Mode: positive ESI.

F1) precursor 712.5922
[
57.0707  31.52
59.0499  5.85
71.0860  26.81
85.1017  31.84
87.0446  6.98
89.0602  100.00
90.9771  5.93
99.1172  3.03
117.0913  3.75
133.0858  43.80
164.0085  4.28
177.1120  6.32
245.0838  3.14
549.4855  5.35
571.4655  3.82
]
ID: Best ion formula, uncertain: C38H82NO10+. Estimated probability 0.58. Observed at 42.3 min.
Peaks: m/z 87.0446 C4H7O2+ | m/z 85.1017 C6H13+ | m/z 71.0860 C5H11+ | m/z 59.0499 C3H7O+ | m/z 57.0707 C4H9+
Structure candidates for C38H78O10 [M+NH4]+, most likely first: CCCCCCCCCCOCCOCCOCCOCCOCCOCCOCCOCCOCCOCCCCCCCCCC, p=0.20 | CCCCCCCCCCCCCCCCCCCCOCCOCCOCCOCCOCCOCCOCCOCCOCCO (in silico), p=0.06 | other, p=0.74

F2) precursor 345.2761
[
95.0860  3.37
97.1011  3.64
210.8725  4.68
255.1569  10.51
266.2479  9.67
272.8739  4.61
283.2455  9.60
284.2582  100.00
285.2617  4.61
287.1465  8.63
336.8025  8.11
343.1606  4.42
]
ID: Ion formula C21H38NaO2+; adduct and structure open. This ion alone may not settle the call. Observed at 42.8 min.

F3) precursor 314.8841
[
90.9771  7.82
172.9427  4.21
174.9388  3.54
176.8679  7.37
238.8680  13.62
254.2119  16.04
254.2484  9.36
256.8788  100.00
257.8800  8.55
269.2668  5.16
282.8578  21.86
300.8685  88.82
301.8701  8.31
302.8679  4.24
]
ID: Reads as inorganic or metal-containing ion. Estimated probability 0.80. Observed at 43.2 min.

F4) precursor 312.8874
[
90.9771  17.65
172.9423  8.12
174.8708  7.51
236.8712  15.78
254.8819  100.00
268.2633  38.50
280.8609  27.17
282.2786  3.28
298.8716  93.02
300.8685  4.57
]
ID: Reads as inorganic or metal-containing ion. Estimated probability 0.80. Observed at 43.3 min.

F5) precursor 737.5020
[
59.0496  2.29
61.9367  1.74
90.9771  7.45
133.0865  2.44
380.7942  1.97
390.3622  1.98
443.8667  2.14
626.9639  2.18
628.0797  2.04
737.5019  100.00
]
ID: Low-mass fragments fit 133.0865 C6H13O3+, 59.0496 C3H7O+. Possible markers: 133.0865 (polyethylene glycol unit). Observed at 43.7 min.

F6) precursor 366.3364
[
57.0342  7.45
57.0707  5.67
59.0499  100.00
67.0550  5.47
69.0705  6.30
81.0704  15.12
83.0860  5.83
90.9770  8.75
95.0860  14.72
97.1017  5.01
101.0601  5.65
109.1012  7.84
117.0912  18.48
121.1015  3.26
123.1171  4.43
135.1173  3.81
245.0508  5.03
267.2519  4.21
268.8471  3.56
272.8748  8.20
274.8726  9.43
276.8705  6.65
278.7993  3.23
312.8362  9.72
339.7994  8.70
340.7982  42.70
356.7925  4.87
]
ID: Best ion formula, uncertain: C23H44NO2+. This ion alone may not settle the call. Estimated probability 0.53. Observed at 44.0 min.
Peaks: m/z 123.1171 C9H15+ | m/z 117.0912 C6H13O2+ | m/z 109.1012 C8H13+ | m/z 101.0601 C5H9O2+ | m/z 97.1017 C7H13+ | m/z 95.0860 C7H11+ | m/z 83.0860 C6H11+ | m/z 81.0704 C6H9+ | m/z 69.0705 C5H9+ | m/z 67.0550 C5H7+ | m/z 59.0499 C3H7O+ | m/z 57.0707 C4H9+ | m/z 57.0342 C3H5O+

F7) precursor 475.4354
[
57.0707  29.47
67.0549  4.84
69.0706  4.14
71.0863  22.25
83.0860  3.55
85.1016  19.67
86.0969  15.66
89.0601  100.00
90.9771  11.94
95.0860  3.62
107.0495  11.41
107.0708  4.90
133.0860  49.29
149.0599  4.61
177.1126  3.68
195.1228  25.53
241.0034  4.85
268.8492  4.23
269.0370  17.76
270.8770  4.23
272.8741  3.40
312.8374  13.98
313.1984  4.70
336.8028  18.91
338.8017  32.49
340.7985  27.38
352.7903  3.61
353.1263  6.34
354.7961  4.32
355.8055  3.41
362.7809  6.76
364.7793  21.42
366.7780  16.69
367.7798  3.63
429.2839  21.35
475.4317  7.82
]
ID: Low-mass fragments fit 133.0860 C6H13O3+, 107.0495 C7H7O+, 89.0601 C4H9O2+, 86.0969 C5H12N+, 85.1016 C6H13+. Possible markers: 133.0860 (polyethylene glycol unit), 89.0601 (polyethylene glycol unit), 86.0969 (leucine or isoleucine immonium). Observed at 44.3 min.

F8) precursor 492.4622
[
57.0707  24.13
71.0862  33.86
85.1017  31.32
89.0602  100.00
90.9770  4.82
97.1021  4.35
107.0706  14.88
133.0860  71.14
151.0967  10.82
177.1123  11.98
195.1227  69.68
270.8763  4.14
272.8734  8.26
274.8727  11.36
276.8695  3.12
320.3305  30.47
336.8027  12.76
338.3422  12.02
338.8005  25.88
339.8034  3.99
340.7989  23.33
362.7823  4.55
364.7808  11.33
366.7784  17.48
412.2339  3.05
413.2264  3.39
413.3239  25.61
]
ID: Tentatively 2-[2-[2-(2-icosoxyethoxy)ethoxy]ethoxy]ethanol, CCCCCCCCCCCCCCCCCCCCOCCOCCOCCOCCO or a related isomer (C28H58O5, [M+NH4]+). Estimated probability 0.51. Observed at 44.4 min.
Peaks: m/z 195.1227 C8H19O5+ | m/z 151.0967 C6H15O4+ | m/z 107.0706 C4H11O3+ | m/z 97.1021 C7H13+ | m/z 85.1017 C6H13+ | m/z 71.0862 C5H11+ | m/z 57.0707 C4H9+
Structure candidates for C28H58O5 [M+NH4]+, most likely first: 2-[2-[2-(2-icosoxyethoxy)ethoxy]ethoxy]ethanol, CCCCCCCCCCCCCCCCCCCCOCCOCCOCCOCCO, p=0.35 | other, p=0.65

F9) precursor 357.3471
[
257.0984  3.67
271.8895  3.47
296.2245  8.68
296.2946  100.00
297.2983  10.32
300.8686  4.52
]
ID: Best ion formula, uncertain: C21H45N2O2+. Estimated probability 0.65. Observed at 44.4 min.
Peaks: m/z 296.2946 C19H38NO+
Structure candidates for C21H44N2O2 [M+H]+, most likely first: 3-(hexadecanoylamino)-N,N-dimethylpropan-1-amine oxide, CCCCCCCCCCCCCCCC(=O)NCCC[N+](C)(C)[O-], p=0.25 | other, p=0.75

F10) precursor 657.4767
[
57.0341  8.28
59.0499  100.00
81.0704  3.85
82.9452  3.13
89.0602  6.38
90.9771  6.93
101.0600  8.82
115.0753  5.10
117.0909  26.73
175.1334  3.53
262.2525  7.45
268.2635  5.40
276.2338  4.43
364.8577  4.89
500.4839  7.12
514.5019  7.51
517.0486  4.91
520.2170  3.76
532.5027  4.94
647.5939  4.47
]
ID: Likely PPG (11), CC(O)COC(C)COC(C)COC(C)COC(C)COC(C)COC(C)COC(C)COC(C)COC(C)COC(C)CO (C33H68O12, [M+H]+). Class: Organooxygen compounds. Estimated probability 0.84. Observed at 44.5 min.
Peaks: m/z 117.0909 C6H13O2+ | m/z 115.0753 C6H11O2+ | m/z 101.0600 C5H9O2+ | m/z 89.0602 C4H9O2+ from *COC(C)CO | m/z 59.0499 C3H7O+ | m/z 57.0341 C3H5O+
Structure candidates for C33H68O12 [M+H]+, most likely first: PPG (11), CC(O)COC(C)COC(C)COC(C)COC(C)COC(C)COC(C)COC(C)COC(C)COC(C)COC(C)CO, p=0.84 | other, p=0.16

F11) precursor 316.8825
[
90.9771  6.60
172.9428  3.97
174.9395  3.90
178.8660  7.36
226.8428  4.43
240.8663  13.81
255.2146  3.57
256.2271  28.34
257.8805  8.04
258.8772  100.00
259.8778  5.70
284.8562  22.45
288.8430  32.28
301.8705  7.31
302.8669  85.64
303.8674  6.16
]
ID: Reads as inorganic or metal-containing ion. Estimated probability 0.80. Observed at 45.2 min.

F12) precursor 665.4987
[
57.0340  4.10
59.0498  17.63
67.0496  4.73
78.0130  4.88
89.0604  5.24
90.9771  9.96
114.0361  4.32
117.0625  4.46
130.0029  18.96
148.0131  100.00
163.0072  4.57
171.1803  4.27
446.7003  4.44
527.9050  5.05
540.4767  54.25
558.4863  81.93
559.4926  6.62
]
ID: C36H71N2NaO5P+; most likely C36H71N2O5P as [M+Na]+. No structure assigned. This ion alone may not settle the call. Estimated probability 0.82. Observed at 46.6 min.
Peaks: m/z 540.4767 C34H63NNaO2+ | m/z 148.0131 C2H8NNaO3P+ | m/z 59.0498 C3H7O+ | m/z 57.0340 C3H5O+

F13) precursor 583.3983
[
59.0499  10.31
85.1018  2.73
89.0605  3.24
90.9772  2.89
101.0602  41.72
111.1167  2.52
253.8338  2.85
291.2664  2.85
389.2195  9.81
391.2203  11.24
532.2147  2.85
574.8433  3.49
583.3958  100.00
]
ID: Low-mass fragments fit 111.1167 C8H15+, 101.0602 C5H9O2+, 89.0605 C4H9O2+, 85.1018 C6H13+. Observed at 46.8 min.

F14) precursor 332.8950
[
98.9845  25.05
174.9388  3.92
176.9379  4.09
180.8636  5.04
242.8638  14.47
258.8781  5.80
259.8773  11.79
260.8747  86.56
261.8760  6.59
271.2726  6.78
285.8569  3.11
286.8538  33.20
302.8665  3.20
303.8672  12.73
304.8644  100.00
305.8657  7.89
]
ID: Reads as inorganic or metal-containing ion. Estimated probability 0.80. Observed at 47.3 min.

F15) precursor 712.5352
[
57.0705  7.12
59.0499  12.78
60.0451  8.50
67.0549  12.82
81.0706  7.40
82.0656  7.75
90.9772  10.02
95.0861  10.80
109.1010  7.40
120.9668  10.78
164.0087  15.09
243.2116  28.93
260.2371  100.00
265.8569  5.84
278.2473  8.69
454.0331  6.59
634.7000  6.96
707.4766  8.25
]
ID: A weak lead: HexCer 34:3;O3, C40H73NO9, [M+H]+. Estimated probability 0.60. Observed at 47.4 min.
Peaks: m/z 260.2371 C18H30N+ | m/z 243.2116 C18H27+ | m/z 109.1010 C8H13+ | m/z 95.0861 C7H11+ | m/z 82.0656 C5H8N+ | m/z 81.0706 C6H9+ | m/z 67.0549 C5H7+ | m/z 60.0451 C2H6NO+ | m/z 59.0499 C3H7O+ | m/z 57.0705 C4H9+

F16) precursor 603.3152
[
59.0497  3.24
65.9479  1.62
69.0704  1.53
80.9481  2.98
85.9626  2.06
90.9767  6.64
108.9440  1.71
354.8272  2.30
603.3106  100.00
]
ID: Low-mass fragments fit 69.0704 C5H9+, 59.0497 C3H7O+. Observed at 47.9 min.

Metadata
Organism or sample type: Bathymodiolus gladius
MS platform: Q Exactive
Preparation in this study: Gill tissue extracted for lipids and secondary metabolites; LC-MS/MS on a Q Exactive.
Material: gill tissue
Study: Bathymodiolus comp
MassIVE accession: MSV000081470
